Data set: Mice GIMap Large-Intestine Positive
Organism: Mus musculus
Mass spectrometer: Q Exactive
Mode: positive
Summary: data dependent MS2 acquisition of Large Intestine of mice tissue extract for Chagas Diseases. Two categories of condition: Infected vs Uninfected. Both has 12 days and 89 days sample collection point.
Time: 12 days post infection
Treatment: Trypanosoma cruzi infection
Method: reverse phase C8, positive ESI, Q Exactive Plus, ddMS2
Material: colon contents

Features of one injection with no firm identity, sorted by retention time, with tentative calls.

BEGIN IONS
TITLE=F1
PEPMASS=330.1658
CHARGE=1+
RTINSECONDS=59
70.0652 999 C4H8N+
72.0808 196 C4H10N+
185.0922 195 C8H13N2O3+
215.1391 170 C10H19N2O3+
330.1656 136 C14H24N3O6+ (precursor)
213.0870 124 C9H13N2O4+
116.0706 97 C5H10NO2+
88.0393 87 C3H6NO2+
86.0964 85 C5H12N+
84.0808 66 C5H10N+
125.0709 60 C6H9N2O+
312.1552 42 C14H22N3O5+
225.1234 38
295.1287 37
118.0862 33
196.0607 30
84.0444 29
253.1182 28
110.0713 27
217.1182 23
167.0818 23
END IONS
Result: [M+H]+ of C14H23N3O6; a weak lead is Asp-Pro-Val, CC(C)C(NC(=O)C1CCCN1C(=O)C(N)CC(=O)O)C(=O)O or something close to it. Likely class: Carboxylic acids and derivatives. Estimated probability 0.67.
Structure candidates for C14H23N3O6 [M+H]+, most likely first: Asp-Pro-Val, CC(C)C(NC(=O)C1CCCN1C(=O)C(N)CC(=O)O)C(=O)O: 67% | other: 33%

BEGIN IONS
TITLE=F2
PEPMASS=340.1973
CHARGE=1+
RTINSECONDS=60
110.0713 999 C5H8N3+
209.1036 279 C9H13N4O2+
340.1967 165 C15H26N5O4+ (precursor)
84.0808 157 C5H10N+
181.1085 135 C8H13N4O+
70.0652 102 C4H8N+
86.0965 87 C5H12N+
136.0871 81 C7H10N3+
72.0809 79 C4H10N+
83.0604 77 C4H7N2+
93.0448 56 C5H5N2+
74.0601 49 C3H8NO+
136.0759 46 C8H10NO+
56.0498 45 C3H6N+
120.0808 44 C8H10N+
84.0444 43 C4H6NO+
146.1653 39
60.0446 39
132.1018 38
95.0604 34
211.0533 33
129.1024 31
102.0550 27
322.1867 26
156.0770 25
58.0654 25
164.0822 25
130.0867 24
120.0655 23
203.1394 22
130.0650 21
322.1336 21
END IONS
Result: Ion C15H26N5O4+, likely [M+H]+ of C15H25N5O4; structure open. Likely class: Polypeptides. Estimated probability 0.94.
Structure candidates for C15H25N5O4 [M+H]+, most likely first: CCC(C)C(NC(=O)C(Cc1cnc[nH]1)NC(=O)C(C)N)C(=O)O: 9% | CC(C)CC(NC(=O)C(Cc1cnc[nH]1)NC(=O)C(C)N)C(=O)O: 4% | other: 87%

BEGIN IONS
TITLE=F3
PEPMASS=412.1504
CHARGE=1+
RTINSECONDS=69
188.0706 999 C11H10NO2+
146.0600 664 C9H8NO+
231.0975 631 C9H15N2O5+
203.1026 499 C8H15N2O4+
205.0972 404 C11H13N2O2+
140.0706 370 C7H10NO2+
74.0601 341 C3H8NO+
136.0758 283 C8H10NO+
84.0444 283 C4H6NO+
110.0713 264 C5H8N3+
102.0549 195 C4H8NO2+
118.0650 180 C8H8N+
70.0653 171 C4H8N+
182.0812 144 C9H12NO3+
56.0498 140 C3H6N+
101.0709 134 C4H9N2O+
144.0806 118 C10H10N+
84.0807 113 C5H10N+
165.0541 108 C9H9O3+
185.0921 94 C8H13N2O3+
112.0757 92 C6H10NO+
168.0655 91 C8H10NO3+
86.0963 87 C5H12N+
159.0919 83 C10H11N2+
293.1129 81 C14H17N2O5+
132.0811 74 C9H10N+
85.0283 64 C4H5O2+
141.0660 57 C6H9N2O2+
159.0769 49 C6H11N2O3+
58.0653 35
119.0492 34
72.0809 31
123.0442 28
130.0498 28
88.0392 28
120.0806 27
END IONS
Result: Ion C21H22N3O6+, likely [M+H]+ of C21H21N3O6; structure open. A better scan would help confirm this. Estimated probability 0.75.
Structure candidates for C21H21N3O6 [M+H]+, most likely first: O=C(NC(Cc1ccc(O)cc1)C(=O)O)NC(Cc1c[nH]c2ccccc12)C(=O)O (in silico): 10% | other: 90%

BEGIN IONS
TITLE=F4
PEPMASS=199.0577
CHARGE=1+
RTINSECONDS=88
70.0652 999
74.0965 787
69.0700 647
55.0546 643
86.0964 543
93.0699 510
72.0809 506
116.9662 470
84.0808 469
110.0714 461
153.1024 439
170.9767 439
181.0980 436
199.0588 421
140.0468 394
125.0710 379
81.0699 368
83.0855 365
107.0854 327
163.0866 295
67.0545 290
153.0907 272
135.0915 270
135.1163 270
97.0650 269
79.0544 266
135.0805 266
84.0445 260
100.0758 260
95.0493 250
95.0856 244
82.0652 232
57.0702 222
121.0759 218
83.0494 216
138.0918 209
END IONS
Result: Small ions: 125.0710 C6H9N2O+, 97.0650 C6H9O+, 83.0494 C5H7O+, 69.0700 C5H9+, 67.0545 C5H7+, 57.0702 C4H9+, 55.0546 C4H7+.

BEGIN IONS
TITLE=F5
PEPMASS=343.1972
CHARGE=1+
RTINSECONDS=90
70.0652 999 C4H8N+
86.0964 288 C5H12N+
72.0809 160 C4H10N+
343.1992 151 C15H27N4O5+ (precursor)
84.0809 149 C5H10N+
187.1078 140 C8H15N2O3+
110.0714 132 C5H8N3+
230.1135 100 C9H16N3O4+
229.1547 78 C11H21N2O3+
309.1448 75
84.0445 75 C4H6NO+
141.1021 72 C7H13N2O+
116.0705 71 C5H10NO2+
129.1022 67 C6H13N2O+
211.1077 61 C10H15N2O3+
215.1399 61 C10H19N2O3+
127.0864 56 C6H11N2O+
239.1398 45 C12H19N2O3+
81.0700 43 C6H9+
326.1708 42 C15H24N3O5+
155.0816 41 C7H11N2O2+
325.1873 40
228.1349 39
83.0604 37
151.0504 37
267.1343 36
133.0610 36
55.0545 35
87.0555 35
88.0393 32
130.0867 32
125.0712 31
325.1466 30
211.1450 30
169.0976 28
131.0852 28
END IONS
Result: [M+H]+ of C15H26N4O5; a weak lead is Leu-Asn-Pro, CC(C)CC(N)C(=O)NC(CC(N)=O)C(=O)N1CCCC1C(=O)O or something close to it. Estimated probability 0.50.
Structure candidates for C15H26N4O5 [M+H]+, most likely first: Leu-Asn-Pro, CC(C)CC(N)C(=O)NC(CC(N)=O)C(=O)N1CCCC1C(=O)O: 5% | Gln-Val-Pro, CC(C)C(NC(=O)C(N)CCC(N)=O)C(=O)N1CCCC1C(=O)O: 4% | Asn-Ile-Pro, CCC(C)C(NC(=O)C(N)CC(N)=O)C(=O)N1CCCC1C(=O)O: 4% | other: 87%

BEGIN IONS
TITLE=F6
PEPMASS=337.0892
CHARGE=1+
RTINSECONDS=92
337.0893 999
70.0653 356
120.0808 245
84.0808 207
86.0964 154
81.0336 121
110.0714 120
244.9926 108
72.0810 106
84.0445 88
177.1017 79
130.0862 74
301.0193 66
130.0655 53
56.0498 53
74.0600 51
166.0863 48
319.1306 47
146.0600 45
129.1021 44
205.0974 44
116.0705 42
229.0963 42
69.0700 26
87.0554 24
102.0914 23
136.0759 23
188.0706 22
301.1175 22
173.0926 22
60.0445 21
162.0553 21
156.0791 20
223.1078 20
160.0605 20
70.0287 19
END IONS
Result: Small ions: 173.0926 C7H13N2O3+, 166.0863 C9H12NO2+, 160.0605 C6H10NO4+, 136.0759 C8H10NO+, 130.0862 C6H12NO2+, 130.0655 C9H8N+, 129.1021 C6H13N2O+, 120.0808 C8H10N+, 116.0705 C5H10NO2+, 110.0714 C5H8N3+, 102.0914 C5H12NO+, 87.0554 C3H7N2O+, 86.0964 C5H12N+, 84.0808 C5H10N+, 84.0445 C4H6NO+, 81.0336 C5H5O+, 74.0600 C3H8NO+, 72.0810 C4H10N+, 70.0653 C4H8N+, 70.0287 C3H4NO+, 69.0700 C5H9+, 60.0445 C2H6NO+, 56.0498 C3H6N+. Commonly read as 120.0808 (phenylalanine immonium), 110.0714 (histidine immonium), 86.0964 (leucine or isoleucine immonium), though other structures fit.

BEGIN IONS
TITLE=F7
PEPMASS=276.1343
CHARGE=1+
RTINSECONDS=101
86.0964 999 C5H12N+
84.0808 981 C5H10N+
159.0917 588 C10H11N2+
132.1019 581 C6H14NO2+
72.0808 545 C4H10N+
60.0447 517 C2H6NO+
188.0708 498 C11H10NO2+
70.0652 456 C4H8N+
259.1081 394 C14H15N2O3+
130.0862 365 C6H12NO2+
120.0808 363 C8H10N+
205.0972 356 C11H13N2O2+
144.0808 355 C10H10N+
276.1335 347 C14H18N3O3+ (precursor)
132.0808 325 C9H10N+
85.0284 307 C4H5O2+
84.0444 281 C4H6NO+
129.1023 267 C6H13N2O+
110.0712 255 C5H8N3+
189.1232 229
146.0600 222 C9H8NO+
147.0555 220 C8H7N2O+
130.0652 184 C9H8N+
143.1179 169
145.0611 160 C5H9N2O3+
170.0601 153 C11H8NO+
117.0654 151 C4H9N2O2+
136.0755 140 C8H10NO+
74.0600 121 C3H8NO+
91.0542 102 C7H7+
56.0497 102 C3H6N+
258.1458 99
156.0772 96 C6H10N3O2+
147.1125 84
69.0699 80 C5H9+
83.0602 75 C4H7N2+
END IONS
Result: Likely tryptophylalanine, CC(NC(=O)C(N)Cc1c[nH]c2ccccc12)C(=O)O or a close isomer (C14H17N3O3, [M+H]+). Likely class: Carboxylic acids and derivatives. Estimated probability 0.71.
Structure candidates for C14H17N3O3 [M+H]+, most likely first: tryptophylalanine, CC(NC(=O)C(N)Cc1c[nH]c2ccccc12)C(=O)O: 71% | Alanyl-tryptophan, CC(N)C(=O)NC(Cc1c[nH]c2ccccc12)C(=O)O: 5% | other: 24%

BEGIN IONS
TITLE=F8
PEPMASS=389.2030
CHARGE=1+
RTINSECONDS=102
84.0444 999 C4H6NO+
86.0964 748 C5H12N+
132.1019 469 C6H14NO2+
83.0604 400 C4H7N2+
371.1916 317 C16H27N4O6+
212.1031 262 C9H14N3O3+
129.0659 227 C5H9N2O2+
240.0979 218 C10H14N3O4+
102.0550 197 C4H8NO2+
72.0809 139 C4H10N+
258.1086 129 C10H16N3O5+
167.0815 114 C8H11N2O2+
197.1285 81 C10H17N2O2+
195.0766 80 C9H11N2O3+
101.0710 79 C4H9N2O+
241.0812 74 C10H13N2O5+
70.0652 70 C4H8N+
56.0498 69 C3H6N+
243.1342 64 C11H19N2O4+
203.1393 58 C9H19N2O3+
84.0807 52 C5H10N+
213.0873 45 C9H13N2O4+
354.1653 45 C16H24N3O6+
141.0657 44 C6H9N2O2+
187.0717 44 C7H11N2O4+
230.1136 42 C9H16N3O4+
130.0498 41 C5H8NO3+
159.0768 41 C6H11N2O3+
389.2030 40 C16H29N4O7+ (precursor)
372.1754 32
147.0762 31
110.0712 30
189.1237 29
201.1233 26
122.0602 22
85.0285 22
END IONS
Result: [M+H]+ of C16H28N4O7; a weak lead is Gln-Glu-Leu, CC(C)CC(NC(=O)C(CCC(=O)O)NC(=O)C(N)CCC(N)=O)C(=O)O or something close to it. Estimated probability 0.50.
Structure candidates for C16H28N4O7 [M+H]+, most likely first: Gln-Glu-Leu, CC(C)CC(NC(=O)C(CCC(=O)O)NC(=O)C(N)CCC(N)=O)C(=O)O: 34% | Gln-Glu-Ile, CCC(C)C(NC(=O)C(CCC(=O)O)NC(=O)C(N)CCC(N)=O)C(=O)O: 9% | Glu-Gln-Leu, CC(C)CC(NC(=O)C(CCC(N)=O)NC(=O)C(N)CCC(=O)O)C(=O)O: 8% | other: 49%
